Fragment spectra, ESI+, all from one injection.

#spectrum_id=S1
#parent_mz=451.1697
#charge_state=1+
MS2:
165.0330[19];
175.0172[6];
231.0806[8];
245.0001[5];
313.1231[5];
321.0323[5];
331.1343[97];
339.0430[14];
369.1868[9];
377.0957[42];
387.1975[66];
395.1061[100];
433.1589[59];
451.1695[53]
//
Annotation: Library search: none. No formula scored well. Losses from the precursor: H2O to 433.1589, C4H8 to 395.1061. RT = 13.1 min

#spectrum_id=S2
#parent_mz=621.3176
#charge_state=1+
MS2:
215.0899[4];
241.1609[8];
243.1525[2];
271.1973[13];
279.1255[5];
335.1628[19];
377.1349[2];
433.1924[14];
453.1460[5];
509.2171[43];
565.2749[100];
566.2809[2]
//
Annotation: The ion is C33H51O7P2+. A better scan would help confirm this. RT = 13.2 min

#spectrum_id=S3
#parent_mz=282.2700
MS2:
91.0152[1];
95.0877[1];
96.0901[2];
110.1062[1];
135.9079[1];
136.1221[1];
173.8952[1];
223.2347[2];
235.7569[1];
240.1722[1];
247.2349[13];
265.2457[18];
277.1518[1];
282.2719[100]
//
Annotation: Tentatively the lipid FA 18:2 amide (C18H33NO, [M+H]+). The selected precursor is its M+2 isotope peak. RT = 12.4 min

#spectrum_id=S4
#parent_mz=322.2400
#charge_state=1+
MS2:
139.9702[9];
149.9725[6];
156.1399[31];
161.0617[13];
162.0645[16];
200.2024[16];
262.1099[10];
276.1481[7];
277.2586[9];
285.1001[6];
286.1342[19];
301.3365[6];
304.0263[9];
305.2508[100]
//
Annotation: Tentative composition C19H32NO3+. A better scan would help confirm this. RT = 12.8 min

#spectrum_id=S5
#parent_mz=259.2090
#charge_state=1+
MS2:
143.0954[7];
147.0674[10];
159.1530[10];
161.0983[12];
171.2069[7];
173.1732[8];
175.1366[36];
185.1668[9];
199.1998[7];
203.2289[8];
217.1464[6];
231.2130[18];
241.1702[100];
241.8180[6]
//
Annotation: The ion is C18H27O+. A better scan would help confirm this. Some main peaks are unassigned, so the spectrum may be mixed. RT = 13.4 min

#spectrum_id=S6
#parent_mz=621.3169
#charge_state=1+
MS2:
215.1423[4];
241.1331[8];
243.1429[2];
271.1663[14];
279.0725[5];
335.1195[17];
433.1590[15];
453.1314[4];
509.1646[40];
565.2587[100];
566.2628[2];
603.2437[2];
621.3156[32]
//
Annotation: C33H51O7P2+; most likely C33H50O7P2 as [M+H]+. No structure assigned. Likely class: Benzene and substituted derivatives. A better scan would help confirm this. RT = 12.2 min.
Structure candidates for C33H50O7P2 [M+H]+, most likely first: CC(C)(C)c1ccc(OP2OCC3(CO2)COP(=O)(Oc2ccc(C(C)(C)C)cc2C(C)(C)C)OC3)c(C(C)(C)C)c1: 0.29; CC(C)(C)c1ccc(OP2(=O)OCC3(CO2)COP(=O)(c2ccc(C(C)(C)C)cc2C(C)(C)C)OC3)c(C(C)(C)C)c1 (in silico): 0.03; other: 0.68
Annotated peaks: 433.1590 = C19H31O7P2+; 453.1314 = C21H27O7P2+; 565.2587 = C29H43O7P2+; 621.3156 = C33H51O7P2+ precursor

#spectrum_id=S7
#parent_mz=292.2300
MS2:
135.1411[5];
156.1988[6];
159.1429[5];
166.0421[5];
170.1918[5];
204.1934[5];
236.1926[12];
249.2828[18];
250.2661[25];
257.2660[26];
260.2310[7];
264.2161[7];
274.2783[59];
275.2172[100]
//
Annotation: Tentative composition C16H31NNaO2+. This ion alone may not settle the call. Some main peaks are unassigned, so the spectrum may be mixed. RT = 13.0 min

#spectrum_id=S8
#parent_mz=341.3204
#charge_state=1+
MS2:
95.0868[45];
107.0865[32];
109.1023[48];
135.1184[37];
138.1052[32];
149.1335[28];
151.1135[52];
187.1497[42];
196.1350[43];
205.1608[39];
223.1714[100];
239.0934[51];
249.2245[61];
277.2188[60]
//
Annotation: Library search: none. No formula scored well. RT = 11.7 min

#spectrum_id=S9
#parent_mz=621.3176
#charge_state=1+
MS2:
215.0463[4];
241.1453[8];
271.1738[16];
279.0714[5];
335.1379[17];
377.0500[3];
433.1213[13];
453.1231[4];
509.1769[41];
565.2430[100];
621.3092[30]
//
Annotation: The ion is C33H51O7P2+. A better scan would help confirm this. RT = 13.3 min

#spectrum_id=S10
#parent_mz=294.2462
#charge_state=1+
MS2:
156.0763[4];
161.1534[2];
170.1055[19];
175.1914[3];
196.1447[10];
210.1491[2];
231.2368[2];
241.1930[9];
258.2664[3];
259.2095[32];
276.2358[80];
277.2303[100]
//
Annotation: Tentative composition C18H32NO2+. A better scan would help confirm this. RT = 11.8 min

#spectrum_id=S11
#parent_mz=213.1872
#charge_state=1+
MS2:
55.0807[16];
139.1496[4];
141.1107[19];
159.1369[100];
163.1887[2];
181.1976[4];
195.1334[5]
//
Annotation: The ion is C13H25O2+. A better scan would help confirm this. RT = 12.5 min

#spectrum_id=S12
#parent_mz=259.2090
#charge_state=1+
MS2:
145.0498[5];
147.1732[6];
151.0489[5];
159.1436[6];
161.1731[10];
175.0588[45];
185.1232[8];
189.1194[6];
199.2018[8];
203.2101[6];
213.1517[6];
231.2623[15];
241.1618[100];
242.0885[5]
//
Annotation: The ion is C18H27O+. A better scan would help confirm this. Some main peaks are unassigned, so the spectrum may be mixed. RT = 13.4 min

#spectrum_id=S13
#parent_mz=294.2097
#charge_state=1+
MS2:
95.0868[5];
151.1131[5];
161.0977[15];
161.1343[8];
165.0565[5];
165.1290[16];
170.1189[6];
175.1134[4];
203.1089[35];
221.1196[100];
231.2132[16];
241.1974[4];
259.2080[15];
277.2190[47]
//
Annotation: Tentative composition C17H28NO3+. A better scan would help confirm this. RT = 12.9 min.
Annotated peaks: 95.0868 = C7H11+; 151.1131 = C10H15O+; 161.0977 = C11H13O+; 161.1343 = C12H17+; 165.0565 = C9H9O3+; 165.1290 = C11H17O+; 170.1189 = C9H16NO2+; 175.1134 = C12H15O+; 221.1196 = C13H17O3+

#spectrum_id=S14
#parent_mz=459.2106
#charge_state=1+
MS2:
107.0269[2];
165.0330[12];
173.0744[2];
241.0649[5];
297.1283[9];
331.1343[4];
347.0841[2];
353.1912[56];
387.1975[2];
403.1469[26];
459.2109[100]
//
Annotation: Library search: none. Ranked ion formulas (unconfirmed): C23H31N4O4S+ (100% of fragment height). Losses from the precursor: C4H8 to 403.1469. RT = 12.5 min

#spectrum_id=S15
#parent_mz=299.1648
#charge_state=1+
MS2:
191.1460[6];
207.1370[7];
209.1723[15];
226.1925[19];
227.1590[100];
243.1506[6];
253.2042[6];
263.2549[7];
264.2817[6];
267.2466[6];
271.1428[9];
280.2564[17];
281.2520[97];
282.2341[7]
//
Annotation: Tentative composition C17H24NaO3+. This ion alone may not settle the call. Some main peaks are unassigned, so the spectrum may be mixed. RT = 12.8 min

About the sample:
Organism: Mus musculus
Acquired on: LTQ Orbitrap Velos
Preparation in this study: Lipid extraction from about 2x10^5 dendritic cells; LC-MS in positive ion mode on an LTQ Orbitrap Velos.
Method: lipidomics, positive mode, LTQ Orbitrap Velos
Material: dendritic cells
Treatment: West Nile virus wild type (WNV-NY)
Time: 4 h
Dataset: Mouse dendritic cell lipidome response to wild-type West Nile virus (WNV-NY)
